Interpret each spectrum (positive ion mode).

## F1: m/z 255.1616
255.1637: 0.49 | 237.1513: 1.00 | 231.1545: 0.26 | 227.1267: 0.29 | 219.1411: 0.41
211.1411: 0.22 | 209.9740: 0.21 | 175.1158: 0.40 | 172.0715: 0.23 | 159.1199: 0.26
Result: Losses from the precursor: H2O to 237.1513, 2 H2O to 219.1411. Retention 2.4 min.

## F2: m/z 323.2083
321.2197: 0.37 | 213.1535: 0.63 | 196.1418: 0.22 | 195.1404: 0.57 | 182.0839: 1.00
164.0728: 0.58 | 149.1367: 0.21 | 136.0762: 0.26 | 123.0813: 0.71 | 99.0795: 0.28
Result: Unknown. Retention 2.7 min.

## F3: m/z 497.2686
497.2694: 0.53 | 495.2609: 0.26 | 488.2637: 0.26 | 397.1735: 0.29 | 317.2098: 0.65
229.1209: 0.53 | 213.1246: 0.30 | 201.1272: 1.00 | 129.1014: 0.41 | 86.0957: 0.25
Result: Fragments with one fitting formula: 86.0957 C5H12N+. Commonly read as 86.0957 (leucine or isoleucine immonium), though other structures fit. Retention 3.5 min.

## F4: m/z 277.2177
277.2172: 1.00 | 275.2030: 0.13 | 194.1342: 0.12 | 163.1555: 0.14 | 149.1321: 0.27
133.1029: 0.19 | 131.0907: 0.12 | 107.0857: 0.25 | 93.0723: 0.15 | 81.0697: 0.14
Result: Ion formula probably C18H29O2+. Retention 3.5 min.

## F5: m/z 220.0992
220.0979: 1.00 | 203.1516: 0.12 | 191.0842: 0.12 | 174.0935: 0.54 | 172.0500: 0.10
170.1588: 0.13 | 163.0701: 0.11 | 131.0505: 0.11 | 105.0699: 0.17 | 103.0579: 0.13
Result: Ion formula probably C12H14NO3+. This scan alone may not settle the call. Retention 2.8 min.

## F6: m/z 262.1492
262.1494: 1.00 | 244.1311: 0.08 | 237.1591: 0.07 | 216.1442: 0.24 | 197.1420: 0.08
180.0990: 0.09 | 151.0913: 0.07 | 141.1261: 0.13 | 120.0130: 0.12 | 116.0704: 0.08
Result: Losses from the precursor: CH2O2 to 216.1442. Fragments with one fitting formula: 116.0704 C5H10NO2+. Retention 3.3 min.

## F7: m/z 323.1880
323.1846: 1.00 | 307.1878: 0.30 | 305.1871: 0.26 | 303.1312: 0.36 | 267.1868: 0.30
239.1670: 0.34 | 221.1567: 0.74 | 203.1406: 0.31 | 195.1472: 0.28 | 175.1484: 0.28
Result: No confident match or formula. Retention 3.6 min.

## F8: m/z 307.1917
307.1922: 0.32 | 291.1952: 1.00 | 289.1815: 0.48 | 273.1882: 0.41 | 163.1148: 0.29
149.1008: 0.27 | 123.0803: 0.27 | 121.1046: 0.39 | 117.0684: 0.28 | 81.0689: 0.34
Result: Ion formula probably C18H27O4+. Retention 3.6 min.

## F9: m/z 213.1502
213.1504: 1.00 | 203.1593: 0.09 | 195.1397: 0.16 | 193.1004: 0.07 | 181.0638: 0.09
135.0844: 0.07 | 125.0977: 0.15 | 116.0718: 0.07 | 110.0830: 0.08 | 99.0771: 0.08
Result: Ion formula probably C12H21O3+. Retention 3.5 min.

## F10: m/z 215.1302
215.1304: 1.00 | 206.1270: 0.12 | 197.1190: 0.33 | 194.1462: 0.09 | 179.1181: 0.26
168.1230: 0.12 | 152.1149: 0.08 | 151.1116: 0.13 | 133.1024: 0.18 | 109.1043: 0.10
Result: Losses from the precursor: H2O to 197.1190. Retention 2.9 min.

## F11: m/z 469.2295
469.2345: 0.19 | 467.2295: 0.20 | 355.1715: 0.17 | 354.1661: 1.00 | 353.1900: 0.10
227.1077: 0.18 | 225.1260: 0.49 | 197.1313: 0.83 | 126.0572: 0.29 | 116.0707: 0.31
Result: Fragments with one fitting formula: 116.0707 C5H10NO2+. Retention 2.4 min.

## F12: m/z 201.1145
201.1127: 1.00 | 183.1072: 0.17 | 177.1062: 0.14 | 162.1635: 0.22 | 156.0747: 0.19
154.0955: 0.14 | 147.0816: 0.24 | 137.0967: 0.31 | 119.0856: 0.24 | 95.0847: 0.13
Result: Losses from the precursor: 3 H2O to 147.0816. Retention 2.4 min.

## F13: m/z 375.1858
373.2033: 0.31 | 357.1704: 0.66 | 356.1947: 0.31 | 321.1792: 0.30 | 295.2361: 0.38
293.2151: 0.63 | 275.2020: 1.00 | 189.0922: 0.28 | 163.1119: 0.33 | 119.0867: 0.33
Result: No annotation. Retention 3.5 min.

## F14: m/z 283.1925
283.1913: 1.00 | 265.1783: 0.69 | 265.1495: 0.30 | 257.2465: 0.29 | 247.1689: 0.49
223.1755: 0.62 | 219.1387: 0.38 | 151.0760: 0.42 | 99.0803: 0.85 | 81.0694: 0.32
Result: No confident match or formula. Retention 3.2 min.

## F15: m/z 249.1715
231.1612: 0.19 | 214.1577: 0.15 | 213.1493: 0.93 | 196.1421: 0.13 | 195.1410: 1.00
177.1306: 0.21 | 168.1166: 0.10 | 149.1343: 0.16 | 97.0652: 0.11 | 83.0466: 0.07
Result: Losses from the precursor: H2O to 231.1612, 2 H2O to 213.1493, 3 H2O to 195.1410. Retention 2.7 min.

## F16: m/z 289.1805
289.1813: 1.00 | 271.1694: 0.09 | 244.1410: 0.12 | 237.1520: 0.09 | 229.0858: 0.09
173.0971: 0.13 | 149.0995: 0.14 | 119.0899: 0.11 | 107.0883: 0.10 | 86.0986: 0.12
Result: Ion formula probably C18H25O3+. This scan alone may not settle the call. Retention 2.9 min.

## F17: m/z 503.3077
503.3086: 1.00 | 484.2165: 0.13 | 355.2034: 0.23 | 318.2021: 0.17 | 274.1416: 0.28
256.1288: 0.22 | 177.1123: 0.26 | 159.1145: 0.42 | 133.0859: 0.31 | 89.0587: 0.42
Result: Likely undecaethylene glycol, OCCOCCOCCOCCOCCOCCOCCOCCOCCOCCOCCO (C22H46O12, [M+H]+). Retention 2.8 min.

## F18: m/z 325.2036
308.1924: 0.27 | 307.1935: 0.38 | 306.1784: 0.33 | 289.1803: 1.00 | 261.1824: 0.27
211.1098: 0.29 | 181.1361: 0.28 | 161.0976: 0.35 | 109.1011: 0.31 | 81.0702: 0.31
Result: Losses from the precursor: H2O to 307.1935, 2 H2O to 289.1803. Fragments with one fitting formula: 81.0702 C6H9+. Formula candidates: C17H30N2O2P+ (score 0.12, explains 63%). Retention 3.3 min.

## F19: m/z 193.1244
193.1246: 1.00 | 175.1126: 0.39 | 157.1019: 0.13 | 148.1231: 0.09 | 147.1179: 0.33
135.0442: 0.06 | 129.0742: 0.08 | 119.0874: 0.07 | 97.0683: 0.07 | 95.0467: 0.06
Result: Losses from the precursor: H2O to 175.1126, 2 H2O to 157.1019, CH2O2 to 147.1179. Retention 3.4 min.

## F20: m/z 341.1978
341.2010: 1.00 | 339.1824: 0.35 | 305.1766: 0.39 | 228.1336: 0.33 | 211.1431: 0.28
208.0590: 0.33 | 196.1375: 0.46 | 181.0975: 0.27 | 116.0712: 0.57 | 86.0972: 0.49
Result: Losses from the precursor: 2 H2O to 305.1766. Fragments with one fitting formula: 116.0712 C5H10NO2+, 86.0972 C5H12N+. Commonly read as 86.0972 (leucine or isoleucine immonium), though other structures fit. Retention 3.0 min.

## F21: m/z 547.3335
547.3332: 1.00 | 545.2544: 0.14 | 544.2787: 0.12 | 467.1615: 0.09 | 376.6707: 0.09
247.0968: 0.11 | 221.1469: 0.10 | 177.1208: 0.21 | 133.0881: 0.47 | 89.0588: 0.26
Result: Fragments with one fitting formula: 89.0588 C4H9O2+. Commonly read as 89.0588 (polyethylene glycol unit), though other structures fit. Retention 2.9 min.

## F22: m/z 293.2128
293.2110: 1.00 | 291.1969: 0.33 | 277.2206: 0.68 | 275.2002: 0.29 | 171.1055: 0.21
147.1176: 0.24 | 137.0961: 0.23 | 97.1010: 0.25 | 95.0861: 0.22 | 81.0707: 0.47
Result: Losses from the precursor: H2O to 275.2002. Fragments with one fitting formula: 97.1010 C7H13+, 95.0861 C7H11+, 81.0707 C6H9+. Retention 3.6 min.

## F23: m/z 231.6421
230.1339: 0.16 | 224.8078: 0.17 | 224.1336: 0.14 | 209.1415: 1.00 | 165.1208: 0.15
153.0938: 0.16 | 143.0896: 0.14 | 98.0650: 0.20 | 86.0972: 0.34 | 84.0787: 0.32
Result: No annotation. Retention 2.6 min.

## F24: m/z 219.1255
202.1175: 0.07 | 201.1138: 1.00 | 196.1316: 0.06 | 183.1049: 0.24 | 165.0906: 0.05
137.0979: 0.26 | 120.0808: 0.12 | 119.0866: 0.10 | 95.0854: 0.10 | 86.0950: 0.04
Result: Losses from the precursor: H2O to 201.1138, 2 H2O to 183.1049. Formula candidates: C9H20N2O2P+ (score 0.23, explains 72%); C11H15N4O+ (score 0.09, explains 58%). Retention 2.4 min.

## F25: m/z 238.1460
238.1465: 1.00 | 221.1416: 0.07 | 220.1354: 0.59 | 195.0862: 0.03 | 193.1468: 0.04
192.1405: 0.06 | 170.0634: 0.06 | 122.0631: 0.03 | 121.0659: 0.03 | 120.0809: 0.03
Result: Losses from the precursor: H2O to 220.1354. Formula candidates: C10H24NO3S+ (score 0.16, explains 44%). Retention 2.7 min.

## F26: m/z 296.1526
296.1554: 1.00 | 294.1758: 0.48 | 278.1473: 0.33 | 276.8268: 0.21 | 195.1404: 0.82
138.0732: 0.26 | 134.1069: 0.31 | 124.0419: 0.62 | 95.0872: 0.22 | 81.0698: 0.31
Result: Fragments with one fitting formula: 95.0872 C7H11+. Retention 2.5 min.

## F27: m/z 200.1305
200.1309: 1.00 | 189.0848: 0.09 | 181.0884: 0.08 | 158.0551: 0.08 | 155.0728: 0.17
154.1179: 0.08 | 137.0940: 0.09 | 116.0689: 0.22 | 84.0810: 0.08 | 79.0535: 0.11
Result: Losses from the precursor: C2H7N to 155.0728. Retention 3.0 min.

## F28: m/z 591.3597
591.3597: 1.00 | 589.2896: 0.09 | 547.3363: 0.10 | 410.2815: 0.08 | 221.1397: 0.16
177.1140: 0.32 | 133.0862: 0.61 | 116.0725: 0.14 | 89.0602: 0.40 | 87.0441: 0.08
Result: Likely HO-PEG13-OH, OCCOCCOCCOCCOCCOCCOCCOCCOCCOCCOCCOCCOCCO (C26H54O14, [M+H]+). Estimated probability 0.83. Retention 3.0 min.
Fragment ions: 591.3597: precursor | 547.3363: C24H51O13+ loss of C2H4O | 221.1397: C10H21O5+ (piece *CCOCCOCCOCCOCCO) | 133.0862: C6H13O3+ (piece *CCOCCOCCO) | 89.0602: C4H9O2+ (piece *CCOCCO) | 87.0441: C4H7O2+
Candidates for C26H54O14 [M+H]+, with the chance of each: HO-PEG13-OH, OCCOCCOCCOCCOCCOCCOCCOCCOCCOCCOCCOCCOCCO (0.83) | not listed (0.17)

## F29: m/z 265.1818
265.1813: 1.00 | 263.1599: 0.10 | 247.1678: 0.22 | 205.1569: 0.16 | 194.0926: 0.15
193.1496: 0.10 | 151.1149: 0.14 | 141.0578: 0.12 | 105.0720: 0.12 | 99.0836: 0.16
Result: Ion formula probably C16H25O3+. Retention 3.3 min.

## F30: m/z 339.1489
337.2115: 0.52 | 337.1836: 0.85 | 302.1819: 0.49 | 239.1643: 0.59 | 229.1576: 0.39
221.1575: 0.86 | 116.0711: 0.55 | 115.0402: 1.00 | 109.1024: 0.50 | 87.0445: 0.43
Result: Fragments with one fitting formula: 116.0711 C5H10NO2+, 109.1024 C8H13+, 87.0445 C4H7O2+. Retention 2.6 min.

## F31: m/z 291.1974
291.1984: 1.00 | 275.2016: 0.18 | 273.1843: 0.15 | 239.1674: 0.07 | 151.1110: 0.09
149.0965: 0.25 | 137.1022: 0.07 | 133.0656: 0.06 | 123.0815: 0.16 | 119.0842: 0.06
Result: Ion formula probably C18H27O3+. Retention 3.5 min.

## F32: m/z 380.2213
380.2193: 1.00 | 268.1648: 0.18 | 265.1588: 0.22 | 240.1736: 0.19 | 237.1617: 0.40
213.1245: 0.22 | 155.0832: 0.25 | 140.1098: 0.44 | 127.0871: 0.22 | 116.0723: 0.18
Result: Ion formula probably C19H30N3O5+. This scan alone may not settle the call. Estimated probability 0.56. Retention 2.8 min.
Fragment ions: 380.2193: precursor | 268.1648: C13H22N3O3+ | 240.1736: C17H22N+ | 213.1245: C10H17N2O3+ | 127.0871: C6H11N2O+

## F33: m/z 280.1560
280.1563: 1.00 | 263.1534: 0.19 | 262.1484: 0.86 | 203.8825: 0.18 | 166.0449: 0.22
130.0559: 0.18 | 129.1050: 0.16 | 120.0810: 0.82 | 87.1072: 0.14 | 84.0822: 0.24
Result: Formula candidates: C12H26NO4S+ (score 0.53, explains 57%). The first would be C12H25NO4S as [M+H]+. Under C12H26NO4S+: fragments: 262.1484 C12H24NO3S+, 120.0810 C8H10N+, 84.0822 C5H10N+. Retention 2.5 min.

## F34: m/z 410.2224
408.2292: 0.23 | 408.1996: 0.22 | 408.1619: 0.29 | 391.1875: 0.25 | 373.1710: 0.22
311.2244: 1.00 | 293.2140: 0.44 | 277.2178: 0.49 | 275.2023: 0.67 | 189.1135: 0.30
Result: No confident match or formula. Retention 3.6 min.

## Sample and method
Sample origin: Mus musculus
Mass spectrometer: maXis
Preparation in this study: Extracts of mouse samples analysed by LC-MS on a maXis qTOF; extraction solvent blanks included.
Model: MUP-uPA
Genotype: Cd8a knockout
Data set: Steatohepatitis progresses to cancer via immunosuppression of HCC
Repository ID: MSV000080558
